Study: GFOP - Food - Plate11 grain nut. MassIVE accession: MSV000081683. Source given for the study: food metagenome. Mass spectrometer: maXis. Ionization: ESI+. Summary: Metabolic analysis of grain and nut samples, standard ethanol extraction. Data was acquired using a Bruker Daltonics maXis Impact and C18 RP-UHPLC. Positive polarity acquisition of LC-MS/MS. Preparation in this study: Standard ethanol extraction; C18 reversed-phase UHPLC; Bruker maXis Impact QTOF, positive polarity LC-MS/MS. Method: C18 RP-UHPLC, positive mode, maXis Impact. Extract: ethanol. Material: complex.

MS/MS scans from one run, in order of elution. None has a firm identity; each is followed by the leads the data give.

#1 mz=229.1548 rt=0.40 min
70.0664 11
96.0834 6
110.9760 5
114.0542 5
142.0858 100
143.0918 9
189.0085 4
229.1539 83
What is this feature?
Ion formula probably C11H21N2O3+. The call may need more than this one scan.

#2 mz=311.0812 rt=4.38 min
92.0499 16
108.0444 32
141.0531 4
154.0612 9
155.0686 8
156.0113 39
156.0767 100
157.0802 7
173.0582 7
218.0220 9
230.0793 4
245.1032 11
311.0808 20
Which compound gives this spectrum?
[M+H]+ of C12H14N4O4S, probably Sulfadimethoxine, COc1cc(NS(=O)(=O)c2ccc(N)cc2)nc(OC)n1. Likely class: Benzene and substituted derivatives.
Candidates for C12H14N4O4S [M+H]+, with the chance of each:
- Sulfadimethoxine, COc1cc(NS(=O)(=O)c2ccc(N)cc2)nc(OC)n1 (79%)
- sulphamoprine, COc1cc(OC)nc(NS(=O)(=O)c2ccc(N)cc2)n1 (9%)
- Sulfadoxine, COc1ncnc(NS(=O)(=O)c2ccc(N)cc2)c1OC (5%)
- something else (7%)

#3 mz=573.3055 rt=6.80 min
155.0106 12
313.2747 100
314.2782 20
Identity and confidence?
Likely the lipid LPI 16:0 (C25H49O12P, [M+H]+).

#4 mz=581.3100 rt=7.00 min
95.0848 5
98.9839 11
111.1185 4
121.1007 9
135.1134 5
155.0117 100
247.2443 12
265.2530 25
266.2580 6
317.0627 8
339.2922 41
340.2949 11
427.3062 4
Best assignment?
A weak lead: LPI 18:1, C27H51O12P, [M+H-H2O]+.

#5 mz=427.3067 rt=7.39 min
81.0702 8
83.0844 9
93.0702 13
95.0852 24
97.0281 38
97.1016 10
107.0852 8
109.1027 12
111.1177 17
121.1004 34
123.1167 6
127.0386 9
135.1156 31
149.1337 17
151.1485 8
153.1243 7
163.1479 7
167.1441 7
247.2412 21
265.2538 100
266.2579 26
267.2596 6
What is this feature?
Mass differences fit C6H10O5 to 265.2538, C6H12O6 to 247.2412. Ion formula probably C24H43O6+.

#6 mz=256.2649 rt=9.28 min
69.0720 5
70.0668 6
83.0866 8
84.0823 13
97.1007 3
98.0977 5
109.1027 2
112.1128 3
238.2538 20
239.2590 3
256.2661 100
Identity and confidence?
Mass differences fit H2O to 238.2538. Low-mass fragments fit 112.1128 C7H14N+, 97.1007 C7H13+, 83.0866 C6H11+.

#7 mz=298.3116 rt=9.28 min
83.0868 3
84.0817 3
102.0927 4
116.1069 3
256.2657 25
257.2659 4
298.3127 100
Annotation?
Ion formula C19H40NO+; adduct and structure open. A better scan would help confirm this.

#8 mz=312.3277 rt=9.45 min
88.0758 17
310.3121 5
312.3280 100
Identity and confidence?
Ion C20H42NO+, likely [M+H]+ of C20H41NO; structure open.
Candidates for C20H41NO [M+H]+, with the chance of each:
- 4-hexadecylmorpholine, CCCCCCCCCCCCCCCCN1CCOCC1 (34%)
- something else (66%)

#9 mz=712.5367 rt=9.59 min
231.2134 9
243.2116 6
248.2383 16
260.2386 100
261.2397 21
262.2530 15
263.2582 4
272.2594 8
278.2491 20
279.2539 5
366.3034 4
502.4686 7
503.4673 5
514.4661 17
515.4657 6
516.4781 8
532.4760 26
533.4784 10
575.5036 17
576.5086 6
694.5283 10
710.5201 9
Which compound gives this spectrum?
A weak lead: HexCer 34:3;O3, C40H73NO9, [M+H]+.

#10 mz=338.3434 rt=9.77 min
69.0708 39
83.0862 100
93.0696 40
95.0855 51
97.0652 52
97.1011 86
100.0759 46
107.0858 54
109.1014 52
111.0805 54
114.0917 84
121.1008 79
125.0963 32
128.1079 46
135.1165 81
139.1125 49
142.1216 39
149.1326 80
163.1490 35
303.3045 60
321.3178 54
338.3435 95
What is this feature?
Mass differences fit H2O + NH3 to 303.3045. Ion C22H44NO+, likely [M+H]+ of C22H43NO; structure open. Likely class: Fatty Acyls.

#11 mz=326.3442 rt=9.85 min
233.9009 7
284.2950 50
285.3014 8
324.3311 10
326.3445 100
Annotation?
Mass differences fit C3H6 to 284.2950. Ion C21H44NO+, likely [M+H]+ of C21H43NO; structure open.

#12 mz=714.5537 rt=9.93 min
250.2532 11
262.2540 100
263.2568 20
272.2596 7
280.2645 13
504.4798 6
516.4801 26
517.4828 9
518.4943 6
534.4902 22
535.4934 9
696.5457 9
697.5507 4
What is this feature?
Mass differences fit C6H12O6 to 534.4902. A weak lead: HexCer 34:2;O3, C40H75NO9, [M+H]+.

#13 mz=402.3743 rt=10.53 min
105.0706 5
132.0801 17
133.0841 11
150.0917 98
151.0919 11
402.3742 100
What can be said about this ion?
Ion C27H48NO+, likely [M+H]+ of C27H47NO; structure open.
Candidates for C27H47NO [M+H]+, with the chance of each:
- N-octadecyl-3-phenylpropanamide, CCCCCCCCCCCCCCCCCCNC(=O)CCc1ccccc1 (18%)
- CCCCCCCCCCCCCCCCCCNC(=O)c1ccc(CC)cc1 (in silico) (11%)
- something else (71%)

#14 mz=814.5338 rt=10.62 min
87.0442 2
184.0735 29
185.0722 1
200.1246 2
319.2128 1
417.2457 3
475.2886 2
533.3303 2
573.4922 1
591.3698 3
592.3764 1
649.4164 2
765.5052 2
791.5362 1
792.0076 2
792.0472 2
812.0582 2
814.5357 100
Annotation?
Ion formula probably C45H78NNaO8P+. Another ion of the same compound would help confirm this.

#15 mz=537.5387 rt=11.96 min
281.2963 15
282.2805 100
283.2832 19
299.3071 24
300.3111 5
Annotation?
Tentatively N-[2-(hexadecanoylamino)ethyl]hexadecanamide, CCCCCCCCCCCCCCCC(=O)NCCNC(=O)CCCCCCCCCCCCCCC or a related isomer (C34H68N2O2, [M+H]+). Likely class: Fatty Acyls.
Candidates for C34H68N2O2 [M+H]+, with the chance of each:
- N-[2-(hexadecanoylamino)ethyl]hexadecanamide, CCCCCCCCCCCCCCCC(=O)NCCNC(=O)CCCCCCCCCCCCCCC (68%)
- something else (32%)

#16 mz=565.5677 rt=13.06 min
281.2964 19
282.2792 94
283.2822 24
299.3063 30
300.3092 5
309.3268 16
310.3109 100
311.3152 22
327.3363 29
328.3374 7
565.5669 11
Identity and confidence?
[M+H]+ of C36H72N2O2; probably N-[2-(hexadecanoylamino)ethyl]octadecanamide, CCCCCCCCCCCCCCCCCC(=O)NCCNC(=O)CCCCCCCCCCCCCCC or a near isomer. Likely class: Fatty Acyls.
Candidates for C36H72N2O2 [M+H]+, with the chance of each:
- N-[2-(hexadecanoylamino)ethyl]octadecanamide, CCCCCCCCCCCCCCCCCC(=O)NCCNC(=O)CCCCCCCCCCCCCCC (73%)
- something else (27%)

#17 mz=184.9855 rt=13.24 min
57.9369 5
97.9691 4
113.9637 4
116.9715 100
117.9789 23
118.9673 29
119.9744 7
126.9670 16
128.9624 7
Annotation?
Likely inorganic or metal-containing ion.

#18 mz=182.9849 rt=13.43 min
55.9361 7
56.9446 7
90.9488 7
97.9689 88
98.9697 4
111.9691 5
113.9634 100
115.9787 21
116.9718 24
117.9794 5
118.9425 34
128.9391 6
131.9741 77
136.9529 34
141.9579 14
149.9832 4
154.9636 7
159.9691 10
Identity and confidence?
Likely inorganic or metal-containing ion.
